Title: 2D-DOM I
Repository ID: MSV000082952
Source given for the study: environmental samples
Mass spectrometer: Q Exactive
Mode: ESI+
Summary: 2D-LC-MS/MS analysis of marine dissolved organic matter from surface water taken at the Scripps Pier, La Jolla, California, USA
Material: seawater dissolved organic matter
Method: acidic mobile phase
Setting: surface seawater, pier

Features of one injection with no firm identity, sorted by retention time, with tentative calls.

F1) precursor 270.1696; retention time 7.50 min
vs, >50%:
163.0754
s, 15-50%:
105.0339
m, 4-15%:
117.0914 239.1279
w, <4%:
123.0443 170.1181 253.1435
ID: C14H24NO4+; most likely C14H20O4 as [M+NH4]+. No structure assigned. Much of the strong signal is not assigned to this ion.

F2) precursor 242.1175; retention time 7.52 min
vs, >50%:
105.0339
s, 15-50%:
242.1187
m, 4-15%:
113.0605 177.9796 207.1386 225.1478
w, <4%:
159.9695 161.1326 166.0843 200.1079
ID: Candidate ion formulas, none certain: C15H16NO2+ (score 0.91, explains 46%). If C15H16NO2+: assigned ions: 113.0605 C6H9O2+, 105.0339 C7H5O+.

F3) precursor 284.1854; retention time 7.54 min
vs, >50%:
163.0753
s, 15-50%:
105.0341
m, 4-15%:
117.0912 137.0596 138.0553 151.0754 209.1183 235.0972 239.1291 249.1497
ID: Tentative composition C15H26NO4+. Much of the strong signal is not assigned to this ion.

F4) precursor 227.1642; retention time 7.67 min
vs, >50%:
90.9772 167.1431 [C11H19O+ loss of C2H4O2]
s, 15-50%:
95.0859 [C7H11+ loss of C6H12O3] 99.0809 [C6H11O+ loss of C7H12O2] 107.0861 [C8H11+ loss of C5H12O3] 109.1016 [C8H13+ loss of C5H10O3] 149.1328 [C11H17+ loss of C2H6O3] 185.1537 [C11H21O2+ loss of C2H2O] 209.1533 [C13H21O2+ loss of H2O] 227.1627 [C13H23O3+ (precursor)]
ID: C13H23O3+; most likely C13H22O3 as [M+H]+. No structure assigned.

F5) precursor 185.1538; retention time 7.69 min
vs, >50%:
84.9603 109.1016 [C8H13+ loss of C3H8O2]
s, 15-50%:
85.0654 [C5H9O+ loss of C6H12O] 95.0860 [C7H11+ loss of C4H10O2] 102.9707 143.9969 149.1325 [C11H17+ loss of 2 H2O] 162.0074 167.1431 [C11H19O+ loss of H2O] 185.1538 [C11H21O2+ (precursor)]
ID: C11H21O2+; most likely C11H20O2 as [M+H]+. No structure assigned.

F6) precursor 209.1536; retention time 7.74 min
vs, >50%:
84.9603 123.0807 [C8H11O+ loss of C5H10O]
s, 15-50%:
99.0445 [C5H7O2+ loss of C8H14] 102.9706 133.1013 [C10H13+ loss of C3H8O2] 143.9970 145.0003 151.1116 [C10H15O+ loss of C3H6O] 173.1324 [C13H17+ loss of 2 H2O] 209.1537 [C13H21O2+ (precursor)]
ID: Composition C13H21O2+; not identified further. A better scan would help confirm this.
Ranked candidates for C13H20O2 [M+H]+: CC(=O)C=CC12OC1(C)CCCC2(C)C (10%) | 3,3,5-trimethyl-4-[(E)-3-oxobut-1-enyl]cyclohexan-1-one, CC(=O)C=CC1C(C)CC(=O)CC1(C)C (3%) | something else (87%)

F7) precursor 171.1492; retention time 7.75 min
vs, >50%:
89.0715 [C3H9N2O+ loss of C6H10] 171.1492 [C9H19N2O+ (precursor)]
s, 15-50%:
88.9531
m, 4-15%:
83.0862 [C6H11+ loss of C3H8N2O] 106.9636 124.9739 147.9897
w, <4%:
97.0078 100.1124 148.0185
ID: C9H19N2O+; most likely C9H18N2O as [M+H]+. No structure assigned. A better scan would help confirm this.
Ranked candidates for C9H18N2O [M+H]+: 2-amino-N-cyclohexylpropanamide, CC(N)C(=O)NC1CCCCC1 (13%) | 1-Cyclohexyl-3-ethylurea, CCNC(=O)NC1CCCCC1 (6%) | something else (81%)

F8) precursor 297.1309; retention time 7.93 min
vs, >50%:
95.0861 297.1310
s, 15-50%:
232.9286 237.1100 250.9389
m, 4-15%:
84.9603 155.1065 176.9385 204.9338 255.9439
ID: C13H22NaO6+; most likely C13H22O6 as [M+Na]+. No structure assigned.

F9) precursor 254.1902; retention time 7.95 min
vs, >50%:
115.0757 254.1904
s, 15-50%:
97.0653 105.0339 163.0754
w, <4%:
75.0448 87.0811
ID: Unassigned.

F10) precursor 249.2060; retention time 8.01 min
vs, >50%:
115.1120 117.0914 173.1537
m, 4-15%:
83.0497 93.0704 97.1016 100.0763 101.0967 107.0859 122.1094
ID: Candidate ion formulas, none certain: C13H29O4+ (score 0.81, explains 74%). The first would be C13H28O4 as [M+H]+. If C13H29O4+: main product ions: 173.1537 C10H21O2+, 117.0914 C6H13O2+, 115.1120 C7H15O+, 107.0859 C8H11+, 101.0967 C6H13O+, 97.1016 C7H13+, 93.0704 C7H9+, 83.0497 C5H7O+.

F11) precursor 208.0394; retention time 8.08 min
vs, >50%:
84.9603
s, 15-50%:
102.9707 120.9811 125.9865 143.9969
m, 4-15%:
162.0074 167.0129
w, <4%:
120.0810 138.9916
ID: Likely calcium adduct ion: CaC7H10N3O2+.

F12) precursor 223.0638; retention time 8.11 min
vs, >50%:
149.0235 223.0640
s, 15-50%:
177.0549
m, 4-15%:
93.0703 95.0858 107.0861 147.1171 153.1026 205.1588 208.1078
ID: Likely calcium adduct ion: CaC10H15O3+. A better scan would help confirm this.

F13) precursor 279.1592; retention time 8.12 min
vs, >50%:
149.0235 [C8H5O3+ loss of C8H18O]
s, 15-50%:
113.0965 [C7H13O+ loss of C9H10O3] 155.1068 [C9H15O2+ loss of C7H8O2]
m, 4-15%:
80.9485 97.0653 [C6H9O+ loss of C10H14O3] 178.1229 238.1437 279.1573 [C16H23O4+ (precursor)]
w, <4%:
95.0861
ID: C16H23O4+; most likely C16H22O4 as [M+H]+. No structure assigned.
Ranked candidates for C16H22O4 [M+H]+: Diisobutyl phthalate, CC(C)COC(=O)c1ccccc1C(=O)OCC(C)C (13%) | Dibutyl phthalate, CCCCOC(=O)c1ccccc1C(=O)OCCCC (9%) | MEHP, CCCCC(CC)COC(=O)c1ccccc1C(=O)O (4%) | something else (74%)

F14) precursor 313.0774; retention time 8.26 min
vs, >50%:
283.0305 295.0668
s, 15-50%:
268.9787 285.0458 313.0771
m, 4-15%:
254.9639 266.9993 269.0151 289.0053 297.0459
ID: Mass differences fit H2O to 295.0668, C2H4 to 285.0458. Candidate ion formulas, none certain: C14H18ClN2O2S+ (score 0.24, explains 49%).

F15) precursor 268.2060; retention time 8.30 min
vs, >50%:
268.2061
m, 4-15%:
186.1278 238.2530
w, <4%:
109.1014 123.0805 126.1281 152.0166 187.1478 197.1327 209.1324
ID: Tentative composition C19H26N+.

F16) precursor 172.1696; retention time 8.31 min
vs, >50%:
172.1696 [C10H22NO+ (precursor)]
s, 15-50%:
116.1073 [C6H14NO+ loss of C4H8] 130.1592 [C8H20N+ loss of C2H2O]
ID: C10H22NO+; most likely C10H21NO as [M+H]+. No structure assigned.
Ranked candidates for C10H21NO [M+H]+: N,N-Dibutylacetamide, CCCCN(CCCC)C(C)=O (39%) | something else (61%)

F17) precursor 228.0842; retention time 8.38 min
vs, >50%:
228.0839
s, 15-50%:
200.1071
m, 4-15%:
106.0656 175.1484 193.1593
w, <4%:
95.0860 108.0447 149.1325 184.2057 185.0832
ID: Unassigned.

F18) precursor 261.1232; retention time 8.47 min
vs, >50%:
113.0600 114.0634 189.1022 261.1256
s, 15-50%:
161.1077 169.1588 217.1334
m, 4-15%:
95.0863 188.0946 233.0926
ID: Mass differences fit CO2 to 217.1334. Fragments with one fitting formula: 161.1077 C10H13N2+, 113.0600 C6H9O2+, 95.0863 C7H11+.

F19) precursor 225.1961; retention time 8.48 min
vs, >50%:
225.1962 [C13H25N2O+ (precursor)]
s, 15-50%:
100.1126 [C6H14N+ (*NC1CCCCC1)]
m, 4-15%:
83.0861 [C6H11+ (*C1CCCCC1)] 143.1175 [C7H15N2O+ (*NC(=O)NC1CCCCC1)]
w, <4%:
95.0858 [C7H11+ loss of C6H14N2O] 109.1015 [C8H13+ loss of C5H12N2O] 123.0806 [C8H11O+ loss of C5H14N2] 149.1328 [C11H17+ loss of C2H8N2O] 167.1427 [C11H19O+ loss of C2H6N2] 207.1381
ID: [M+H]+ of C13H24N2O, probably Dicyclohexylurea, O=C(NC1CCCCC1)NC1CCCCC1.
Ranked candidates for C13H24N2O [M+H]+: Dicyclohexylurea, O=C(NC1CCCCC1)NC1CCCCC1 (89%) | something else (11%)

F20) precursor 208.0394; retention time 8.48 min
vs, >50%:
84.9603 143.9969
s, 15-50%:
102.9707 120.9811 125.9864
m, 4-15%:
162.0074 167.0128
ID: Likely calcium adduct ion: CaC7H10N3O2+.

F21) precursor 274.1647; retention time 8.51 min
vs, >50%:
113.0601 [C6H9O2+ loss of C7H15NO3]
s, 15-50%:
97.1018 [C7H13+ loss of C6H11NO5]
m, 4-15%:
78.8775 131.0705 [C6H11O3+ loss of C7H13NO2] 145.0008 274.1611
ID: Tentative composition C13H24NO5+. A better scan would help confirm this.

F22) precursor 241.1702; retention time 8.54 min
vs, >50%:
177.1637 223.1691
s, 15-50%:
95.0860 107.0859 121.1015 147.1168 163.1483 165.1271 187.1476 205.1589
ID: Fragments with one fitting formula: 163.1483 C12H19+, 147.1168 C11H15+, 121.1015 C9H13+, 107.0859 C8H11+, 95.0860 C7H11+.

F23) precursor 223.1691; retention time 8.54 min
vs, >50%:
149.0234 223.1682 [C14H23O2+ (precursor)]
s, 15-50%:
95.0861 [C7H11+ loss of C7H12O2] 99.0445 [C5H7O2+ loss of C9H16] 147.1168 [C11H15+ loss of C3H8O2] 163.1481 [C12H19+ loss of C2H4O2] 177.0544 187.1486 [C14H19+ loss of 2 H2O] 205.1223 205.1580
ID: Composition C14H23O2+; not identified further.

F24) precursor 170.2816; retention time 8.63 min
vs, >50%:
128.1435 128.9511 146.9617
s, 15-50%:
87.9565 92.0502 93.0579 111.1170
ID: No confident match or formula.

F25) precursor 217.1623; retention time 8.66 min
vs, >50%:
217.1622 [C12H25OS+ (precursor)]
s, 15-50%:
77.0062 [C2H5OS+ loss of C10H20] 91.0218 [C3H7OS+ loss of C9H18] 97.1016 [C7H13+ loss of C5H12OS] 105.0374 [C4H9OS+ loss of C8H16]
m, 4-15%:
80.9485 83.0861 [C6H11+ loss of C6H14OS] 85.1019 [C6H13+ loss of C6H12OS] 111.1172 [C8H15+ loss of C4H10OS] 199.1118
ID: C12H25OS+; most likely C12H24OS as [M+H]+. No structure assigned. A better scan would help confirm this.

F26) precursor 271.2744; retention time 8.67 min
vs, >50%:
240.2323 [C15H30NO+ loss of CH5N]
s, 15-50%:
271.2743 [C16H35N2O+ (precursor)]
m, 4-15%:
254.2479 [C16H32NO+ loss of NH3]
w, <4%:
95.0861 183.1748
ID: [M+H]+ of C16H34N2O; a weak lead is N-[3-(methylamino)propyl]dodecanamide, CCCCCCCCCCCC(=O)NCCCNC or something close to it.
Ranked candidates for C16H34N2O [M+H]+: N-[3-(methylamino)propyl]dodecanamide, CCCCCCCCCCCC(=O)NCCCNC (67%) | something else (33%)

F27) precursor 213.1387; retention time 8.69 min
vs, >50%:
213.1384 [C14H17N2+ (precursor)]
s, 15-50%:
122.0842 [C7H10N2+•]
m, 4-15%:
127.0756 195.1383
w, <4%:
84.9601 88.0763 91.0546 [C7H7+ loss of C7H10N2] 135.0916 [C8H11N2+ loss of C6H6] 135.1165 [C10H15+ loss of C4H2N2] 172.1688
ID: C14H17N2+; most likely C14H16N2 as [M+H]+. No structure assigned.

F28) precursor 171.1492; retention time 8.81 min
vs, >50%:
89.0715 [C3H9N2O+ loss of C6H10] 171.1493 [C9H19N2O+ (precursor)]
s, 15-50%:
88.9532
m, 4-15%:
83.0861 [C6H11+ loss of C3H8N2O] 106.9636 124.9743 147.9897
w, <4%:
111.0805 129.9794 148.0181
ID: C9H19N2O+; most likely C9H18N2O as [M+H]+. No structure assigned.

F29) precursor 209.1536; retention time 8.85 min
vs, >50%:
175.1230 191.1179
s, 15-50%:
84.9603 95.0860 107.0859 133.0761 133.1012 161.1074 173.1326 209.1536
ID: C13H21O2+; most likely C13H20O2 as [M+H]+. No structure assigned. Much of the strong signal is not assigned to this ion.

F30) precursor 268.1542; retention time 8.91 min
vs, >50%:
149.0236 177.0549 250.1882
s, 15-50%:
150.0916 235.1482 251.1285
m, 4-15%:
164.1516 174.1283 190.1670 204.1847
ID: Composition C14H22NO4+; not identified further.

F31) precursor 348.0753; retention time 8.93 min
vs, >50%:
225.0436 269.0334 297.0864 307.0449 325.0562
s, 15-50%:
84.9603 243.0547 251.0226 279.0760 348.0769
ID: Likely metal adduct ion.

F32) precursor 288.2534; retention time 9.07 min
vs, >50%:
116.0710 [C5H10NO2+ loss of C11H24O] 288.2532 [C16H34NO3+ (precursor)]
s, 15-50%:
102.0555 [C4H8NO2+ loss of C12H26O]
w, <4%:
84.0450 86.0607 210.2216 [C14H28N+ loss of C2H6O3] 243.0839 270.2430 [C16H32NO2+ loss of H2O]
ID: [M+H]+ of C16H33NO3; a weak lead is 2-(dodecylamino)-3-hydroxybutanoic acid, CCCCCCCCCCCCNC(C(=O)O)C(C)O or something close to it.
Ranked candidates for C16H33NO3 [M+H]+: 2-(dodecylamino)-3-hydroxybutanoic acid, CCCCCCCCCCCCNC(C(=O)O)C(C)O (59%) | something else (41%)

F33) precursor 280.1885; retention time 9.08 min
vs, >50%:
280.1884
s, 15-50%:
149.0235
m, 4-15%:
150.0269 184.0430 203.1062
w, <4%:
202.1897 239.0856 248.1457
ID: Composition C14H27NNaO3+; not identified further. This ion alone may not settle the call.

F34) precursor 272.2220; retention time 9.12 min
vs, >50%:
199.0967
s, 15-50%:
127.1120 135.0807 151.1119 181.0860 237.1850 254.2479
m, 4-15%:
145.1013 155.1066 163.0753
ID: Tentative composition C15H30NO3+. Much of the strong signal is not assigned to this ion.
